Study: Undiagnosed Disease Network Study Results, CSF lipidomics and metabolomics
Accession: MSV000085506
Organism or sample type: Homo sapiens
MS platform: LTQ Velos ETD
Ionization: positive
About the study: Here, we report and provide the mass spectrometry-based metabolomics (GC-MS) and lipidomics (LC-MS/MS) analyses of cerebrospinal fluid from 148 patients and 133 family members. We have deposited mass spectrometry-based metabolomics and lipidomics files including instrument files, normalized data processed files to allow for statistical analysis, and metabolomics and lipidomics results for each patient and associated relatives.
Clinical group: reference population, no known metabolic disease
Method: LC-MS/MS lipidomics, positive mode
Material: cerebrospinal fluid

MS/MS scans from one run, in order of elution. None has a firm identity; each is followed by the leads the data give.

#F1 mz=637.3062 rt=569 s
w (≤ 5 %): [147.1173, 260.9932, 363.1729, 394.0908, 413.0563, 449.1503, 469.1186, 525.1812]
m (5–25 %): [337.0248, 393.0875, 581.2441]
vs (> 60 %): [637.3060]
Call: Mass differences fit C4H8 to 581.2441. Small ions: 147.1173 C11H15+. No confident formula. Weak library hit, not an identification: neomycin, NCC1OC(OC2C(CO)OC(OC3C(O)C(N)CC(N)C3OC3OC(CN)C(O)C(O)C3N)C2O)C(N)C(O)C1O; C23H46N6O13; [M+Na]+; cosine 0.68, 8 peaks.

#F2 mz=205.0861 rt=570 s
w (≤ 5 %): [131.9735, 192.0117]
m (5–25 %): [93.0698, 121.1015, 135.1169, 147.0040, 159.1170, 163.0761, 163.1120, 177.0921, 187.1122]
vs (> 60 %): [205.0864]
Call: Tentative composition C12H13O3+. A better scan would help confirm this.

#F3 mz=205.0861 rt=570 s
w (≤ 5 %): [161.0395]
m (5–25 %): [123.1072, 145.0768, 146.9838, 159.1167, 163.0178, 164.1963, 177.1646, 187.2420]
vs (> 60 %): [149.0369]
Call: Tentative composition C12H13O3+. A better scan would help confirm this. Much of the strong signal is not assigned to this ion.

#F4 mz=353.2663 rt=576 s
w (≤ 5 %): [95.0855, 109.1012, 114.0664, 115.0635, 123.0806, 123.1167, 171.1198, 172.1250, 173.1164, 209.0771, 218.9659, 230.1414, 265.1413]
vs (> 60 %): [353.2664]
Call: Tentative composition C19H38NaO4+. This ion alone may not settle the call.

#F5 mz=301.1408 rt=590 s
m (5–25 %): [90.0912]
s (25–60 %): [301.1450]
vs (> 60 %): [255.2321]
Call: Composition C16H22NaO4+; not identified further. This ion alone may not settle the call.

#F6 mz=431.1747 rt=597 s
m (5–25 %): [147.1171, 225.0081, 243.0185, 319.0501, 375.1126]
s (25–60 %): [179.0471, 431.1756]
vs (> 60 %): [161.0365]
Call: Tentative composition C20H33O6P2+.
Peak formulas, by exact mass: m/z 147.1171 C11H15+; m/z 161.0365 C6H10O3P+; m/z 225.0081 C6H11O5P2+; m/z 243.0185 C6H13O6P2+; m/z 319.0501 C12H17O6P2+; m/z 375.1126 C16H25O6P2+; m/z 431.1756 C20H33O6P2+ precursor
Ranked candidates for C20H32O6P2 [M+H]+: COP1OCC2(CO1)COP(Oc1ccc(C(C)(C)C)cc1C(C)(C)C)OC2 (in silico) (18%); not listed (82%)

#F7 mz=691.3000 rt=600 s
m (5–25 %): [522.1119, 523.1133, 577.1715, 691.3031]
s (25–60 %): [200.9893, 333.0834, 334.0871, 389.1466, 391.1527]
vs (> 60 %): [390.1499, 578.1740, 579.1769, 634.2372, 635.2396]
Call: Mass differences fit C4H8 to 635.2396. Candidate ion formulas, none certain: C37H47N4O5S2+, score 0.17. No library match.

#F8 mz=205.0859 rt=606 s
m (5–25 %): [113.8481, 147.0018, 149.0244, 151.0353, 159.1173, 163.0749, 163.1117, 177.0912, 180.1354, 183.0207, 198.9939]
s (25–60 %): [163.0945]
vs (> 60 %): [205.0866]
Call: Tentative composition C12H13O3+. A better scan would help confirm this.

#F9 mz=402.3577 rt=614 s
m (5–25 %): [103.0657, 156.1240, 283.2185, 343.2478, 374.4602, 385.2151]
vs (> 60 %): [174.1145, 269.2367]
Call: C23H48NO4+; most likely C23H47NO4 as [M+H]+. No structure assigned. A better scan would help confirm this.

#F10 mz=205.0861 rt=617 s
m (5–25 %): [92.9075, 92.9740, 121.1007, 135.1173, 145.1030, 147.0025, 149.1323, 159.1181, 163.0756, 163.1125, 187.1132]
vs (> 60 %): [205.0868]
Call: Tentative composition C12H13O3+. A better scan would help confirm this.

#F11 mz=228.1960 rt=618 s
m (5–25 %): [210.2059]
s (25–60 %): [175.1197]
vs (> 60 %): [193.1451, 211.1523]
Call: Tentative composition C13H26NO2+. A better scan would help confirm this. Much of the strong signal is not assigned to this ion.

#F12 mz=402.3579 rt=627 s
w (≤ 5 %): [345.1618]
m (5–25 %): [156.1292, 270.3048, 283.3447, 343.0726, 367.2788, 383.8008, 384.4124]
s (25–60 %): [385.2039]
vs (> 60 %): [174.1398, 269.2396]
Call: Composition C23H48NO4+; not identified further. A better scan would help confirm this.

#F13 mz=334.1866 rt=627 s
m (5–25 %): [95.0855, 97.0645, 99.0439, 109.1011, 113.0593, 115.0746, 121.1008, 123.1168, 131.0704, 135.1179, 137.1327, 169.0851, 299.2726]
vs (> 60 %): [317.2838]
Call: Tentative composition C15H28NO7+. This spectrum alone may not be enough to confirm it.

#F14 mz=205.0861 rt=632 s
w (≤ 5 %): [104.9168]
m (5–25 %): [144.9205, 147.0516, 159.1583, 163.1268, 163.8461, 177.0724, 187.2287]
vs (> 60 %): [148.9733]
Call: Tentative composition C12H13O3+. A better scan would help confirm this. Much of the strong signal is not assigned to this ion.

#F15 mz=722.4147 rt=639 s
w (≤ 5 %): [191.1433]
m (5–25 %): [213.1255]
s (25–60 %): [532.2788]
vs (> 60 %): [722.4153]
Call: [M+Na]+ of C42H57N3O6; best candidate, uncertain: Antioxidant TH-1790, Cc1cc(C(C)(C)C)c(O)c(C)c1Cn1c(=O)n(Cc2c(C)cc(C(C)(C)C)c(O)c2C)c(=O)n(Cc2c(C)cc(C(C)(C)C)c(O)c2C)c1=O. Class: Benzene and substituted derivatives.
Peak formulas, by exact mass: m/z 191.1433 C13H19O+; m/z 722.4153 C42H57N3NaO6+ precursor
Ranked candidates for C42H57N3O6 [M+Na]+: Antioxidant TH-1790, Cc1cc(C(C)(C)C)c(O)c(C)c1Cn1c(=O)n(Cc2c(C)cc(C(C)(C)C)c(O)c2C)c(=O)n(Cc2c(C)cc(C(C)(C)C)c(O)c2C)c1=O (57%); CCc1cc(Cn2c(=O)n(Cc3cc(CC)c(O)c(C(C)(C)C)c3)c(=O)n(Cc3cc(CC)c(O)c(C(C)(C)C)c3)c2=O)cc(C(C)(C)C)c1O (4%); CC(C)c1cc(Cn2c(=O)n(Cc3cc(C(C)C)c(O)c(C(C)C)c3)c(=O)n(Cc3cc(C(C)C)c(O)c(C(C)C)c3)c2=O)cc(C(C)C)c1O (4%); not listed (35%)
